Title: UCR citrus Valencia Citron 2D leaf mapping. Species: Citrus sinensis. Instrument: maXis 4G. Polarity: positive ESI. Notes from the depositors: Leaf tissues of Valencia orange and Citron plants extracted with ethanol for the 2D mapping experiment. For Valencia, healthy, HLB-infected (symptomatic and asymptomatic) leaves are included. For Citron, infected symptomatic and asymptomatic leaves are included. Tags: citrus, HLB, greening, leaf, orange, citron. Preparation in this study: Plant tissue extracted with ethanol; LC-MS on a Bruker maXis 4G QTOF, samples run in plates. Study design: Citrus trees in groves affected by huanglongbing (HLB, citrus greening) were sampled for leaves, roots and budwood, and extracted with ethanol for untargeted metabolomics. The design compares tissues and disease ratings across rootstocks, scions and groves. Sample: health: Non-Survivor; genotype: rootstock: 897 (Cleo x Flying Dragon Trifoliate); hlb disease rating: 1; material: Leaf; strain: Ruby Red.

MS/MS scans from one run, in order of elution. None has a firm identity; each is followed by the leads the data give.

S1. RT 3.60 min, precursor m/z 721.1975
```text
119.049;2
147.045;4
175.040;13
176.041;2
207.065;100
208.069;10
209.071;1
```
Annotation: Best ion formula, uncertain: C33H37O18+.
Peaks: 175.040: C10H7O3+; 207.065: C11H11O4+

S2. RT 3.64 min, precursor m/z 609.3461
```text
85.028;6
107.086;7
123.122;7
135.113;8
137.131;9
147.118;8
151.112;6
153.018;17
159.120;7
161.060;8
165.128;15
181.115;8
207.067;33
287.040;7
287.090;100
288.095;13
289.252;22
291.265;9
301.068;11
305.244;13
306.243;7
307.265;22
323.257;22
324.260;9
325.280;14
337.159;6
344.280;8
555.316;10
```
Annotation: Small ions: 151.112 C10H15O+, 135.113 C5H15N2O2+, 85.028 C4H5O2+. Formula: undetermined. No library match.

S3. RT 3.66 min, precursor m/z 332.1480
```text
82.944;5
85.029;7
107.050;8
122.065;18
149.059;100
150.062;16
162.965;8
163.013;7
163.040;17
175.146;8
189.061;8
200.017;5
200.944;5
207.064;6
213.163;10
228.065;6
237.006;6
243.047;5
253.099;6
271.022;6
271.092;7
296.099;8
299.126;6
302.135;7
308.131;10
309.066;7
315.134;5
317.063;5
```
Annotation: Best ion formula, uncertain: C18H22NO5+. This scan alone may not settle the call.
Peaks: 85.029: C4H5O2+; 107.050: C7H7O+; 149.059: C9H9O2+; 207.064: C11H11O4+; 213.163: C16H21+; 228.065: C13H10NO3+

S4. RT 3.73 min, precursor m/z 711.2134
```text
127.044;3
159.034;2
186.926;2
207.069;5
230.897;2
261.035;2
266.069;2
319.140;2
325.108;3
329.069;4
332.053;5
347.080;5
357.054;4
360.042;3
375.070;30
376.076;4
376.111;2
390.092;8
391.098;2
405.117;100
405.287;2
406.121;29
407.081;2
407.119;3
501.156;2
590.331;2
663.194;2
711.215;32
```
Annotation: Ion C32H39O18+, likely [M+H]+ of C32H38O18; structure open.
Peaks: 375.070: C18H15O9+; 405.117: C20H21O9+; 711.215: precursor

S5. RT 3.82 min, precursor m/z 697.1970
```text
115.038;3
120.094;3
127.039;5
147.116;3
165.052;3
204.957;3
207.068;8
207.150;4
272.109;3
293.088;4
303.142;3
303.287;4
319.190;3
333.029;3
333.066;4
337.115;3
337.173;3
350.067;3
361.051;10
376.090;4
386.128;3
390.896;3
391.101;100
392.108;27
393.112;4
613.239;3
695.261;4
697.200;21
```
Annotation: Ion C31H37O18+, likely [M+H]+ of C31H36O18; structure open.
Peaks: 127.039: C6H7O3+; 391.101: C19H19O9+; 697.200: precursor
Chance of each structure for C31H36O18 [M+H]+: COc1cc(-c2oc3c(OC)c(O)c(OC)c(OC)c3c(=O)c2OC2OC(COC(=O)CC(C)(O)CC(=O)O)C(O)C(O)C2O)ccc1O: 26%; other: 74%

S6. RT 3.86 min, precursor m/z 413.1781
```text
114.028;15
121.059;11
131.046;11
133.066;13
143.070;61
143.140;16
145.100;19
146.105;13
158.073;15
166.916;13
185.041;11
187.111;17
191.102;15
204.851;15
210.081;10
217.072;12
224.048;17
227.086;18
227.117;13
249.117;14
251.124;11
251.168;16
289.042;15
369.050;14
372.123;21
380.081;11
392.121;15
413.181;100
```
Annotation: Neutral losses: C6H10O5 to 251.124. Small ions: 143.070 C7H11O3+. Formula: undetermined. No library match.

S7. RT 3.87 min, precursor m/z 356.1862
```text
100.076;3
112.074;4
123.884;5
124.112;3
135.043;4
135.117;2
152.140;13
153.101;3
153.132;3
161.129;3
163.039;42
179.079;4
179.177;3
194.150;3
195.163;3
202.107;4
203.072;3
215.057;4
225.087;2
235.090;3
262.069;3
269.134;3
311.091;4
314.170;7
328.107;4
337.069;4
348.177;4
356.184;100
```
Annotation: Best ion formula, uncertain: C21H26NO4+. This scan alone may not settle the call.
Peaks: 100.076: C5H10NO+; 124.112: C8H14N+; 135.043: C8H7O2+; 135.117: C10H15+; 163.039: C9H7O3+; 202.107: C9H16NO4+; 356.184: precursor

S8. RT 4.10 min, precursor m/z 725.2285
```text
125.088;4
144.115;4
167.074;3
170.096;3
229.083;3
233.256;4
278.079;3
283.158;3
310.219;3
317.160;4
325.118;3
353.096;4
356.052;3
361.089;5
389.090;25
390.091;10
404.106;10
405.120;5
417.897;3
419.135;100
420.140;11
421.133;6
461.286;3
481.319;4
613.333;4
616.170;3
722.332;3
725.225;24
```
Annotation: Ion formula C33H41O18+; adduct and structure open. This scan alone may not settle the call.

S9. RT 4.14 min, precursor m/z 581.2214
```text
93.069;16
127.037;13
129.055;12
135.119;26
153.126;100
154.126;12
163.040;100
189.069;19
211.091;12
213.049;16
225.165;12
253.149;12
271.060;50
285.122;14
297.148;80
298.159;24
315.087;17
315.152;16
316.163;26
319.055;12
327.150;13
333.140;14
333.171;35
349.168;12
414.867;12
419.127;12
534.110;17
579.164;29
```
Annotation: Ion formula C28H37O13+; adduct and structure open. This scan alone may not settle the call.

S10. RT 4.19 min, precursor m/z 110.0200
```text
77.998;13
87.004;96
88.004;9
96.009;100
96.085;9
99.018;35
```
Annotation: Likely magnesium adduct ion: MgC2H4N3O+. This scan alone may not settle the call.

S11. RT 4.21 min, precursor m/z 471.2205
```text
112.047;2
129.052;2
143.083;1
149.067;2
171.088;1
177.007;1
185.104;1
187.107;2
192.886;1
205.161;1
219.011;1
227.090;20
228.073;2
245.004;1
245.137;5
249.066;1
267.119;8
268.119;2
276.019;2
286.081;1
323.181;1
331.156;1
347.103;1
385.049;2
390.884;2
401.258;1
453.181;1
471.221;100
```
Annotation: Best ion formula, uncertain: C21H36NaO10+. This scan alone may not settle the call.

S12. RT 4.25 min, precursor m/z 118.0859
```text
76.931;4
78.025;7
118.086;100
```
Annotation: Best ion formula, uncertain: C5H12NO2+. This scan alone may not settle the call.

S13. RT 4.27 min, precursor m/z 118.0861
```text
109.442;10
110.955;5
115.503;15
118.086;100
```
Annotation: Ion formula C5H12NO2+; adduct and structure open. This scan alone may not settle the call.

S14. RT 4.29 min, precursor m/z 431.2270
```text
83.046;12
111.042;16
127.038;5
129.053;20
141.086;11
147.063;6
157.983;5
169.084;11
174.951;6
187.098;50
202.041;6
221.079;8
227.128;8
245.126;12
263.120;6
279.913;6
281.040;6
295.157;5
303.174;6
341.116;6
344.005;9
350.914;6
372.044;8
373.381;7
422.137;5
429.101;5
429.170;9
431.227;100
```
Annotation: Best ion formula, uncertain: C21H35O9+. This scan alone may not settle the call.

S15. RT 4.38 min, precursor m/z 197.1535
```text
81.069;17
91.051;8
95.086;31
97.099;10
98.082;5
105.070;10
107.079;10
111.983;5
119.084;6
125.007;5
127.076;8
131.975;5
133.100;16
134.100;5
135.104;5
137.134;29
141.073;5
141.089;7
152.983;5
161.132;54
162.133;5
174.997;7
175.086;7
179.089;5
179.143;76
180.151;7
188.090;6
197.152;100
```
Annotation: Ion C12H21O2+, likely [M+H]+ of C12H20O2; structure open. This scan alone may not settle the call.
Peaks: 81.069: C6H9+; 95.086: C7H11+; 105.070: C8H9+ (loss of C4H12O2); 119.084: C9H11+ (loss of C3H10O2); 127.076: C7H11O2+ (loss of C5H10); 161.132: C12H17+ (loss of 2 H2O); 179.143: C12H19O+ (loss of H2O); 197.152: precursor
Chance of each structure for C12H20O2 [M+H]+: Dodec-2-en-1,5-olide, CCCCCCCC1CC=CC(=O)O1: 9%; S-Cucujolide II, CC1CCCCCCC=CCC(=O)O1: 7%; 8-propan-2-yl-1-oxaspiro[4.5]decan-2-one, CC(C)C1CCC2(CCC(=O)O2)CC1: 6%; 6-Dodecen-4-olide, CCCCCC=CCC1CCC(=O)O1: 6%; 5-hept-2-enyl-5-methyloxolan-2-one, CCCCC=CCC1(C)CCC(=O)O1: 3%; other: 69%

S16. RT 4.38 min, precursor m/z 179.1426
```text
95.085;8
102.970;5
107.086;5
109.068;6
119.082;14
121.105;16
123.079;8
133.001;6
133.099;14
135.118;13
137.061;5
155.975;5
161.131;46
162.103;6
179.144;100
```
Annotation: Ion formula C12H19O+; adduct and structure open. This scan alone may not settle the call.

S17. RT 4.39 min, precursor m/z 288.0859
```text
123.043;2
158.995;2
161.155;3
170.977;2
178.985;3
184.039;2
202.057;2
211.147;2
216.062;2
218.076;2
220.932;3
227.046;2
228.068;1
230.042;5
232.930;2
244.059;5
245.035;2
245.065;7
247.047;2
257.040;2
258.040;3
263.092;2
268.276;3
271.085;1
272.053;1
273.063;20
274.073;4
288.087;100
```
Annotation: Best ion formula, uncertain: C15H14NO5+. This scan alone may not settle the call.

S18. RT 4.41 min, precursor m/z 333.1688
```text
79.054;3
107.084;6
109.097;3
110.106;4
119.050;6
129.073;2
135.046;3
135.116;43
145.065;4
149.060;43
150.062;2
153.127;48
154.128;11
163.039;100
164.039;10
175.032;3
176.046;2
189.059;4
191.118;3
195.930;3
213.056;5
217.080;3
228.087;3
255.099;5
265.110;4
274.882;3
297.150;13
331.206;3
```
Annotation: Best ion formula, uncertain: C19H25O5+. Another ion of the same compound would help confirm this.
Peaks: 135.116: C10H15+; 145.065: C10H9O+; 149.060: C9H9O2+; 153.127: C10H17O+; 163.039: C9H7O3+

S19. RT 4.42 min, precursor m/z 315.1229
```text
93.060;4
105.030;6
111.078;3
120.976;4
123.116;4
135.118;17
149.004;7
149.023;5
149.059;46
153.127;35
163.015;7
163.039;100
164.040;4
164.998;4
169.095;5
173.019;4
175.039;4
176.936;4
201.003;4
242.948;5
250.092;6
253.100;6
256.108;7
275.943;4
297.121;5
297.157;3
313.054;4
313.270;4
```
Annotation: Best ion formula, uncertain: C18H19O5+.
Peaks: 149.023: C8H5O3+; 149.059: C9H9O2+; 163.039: C9H7O3+
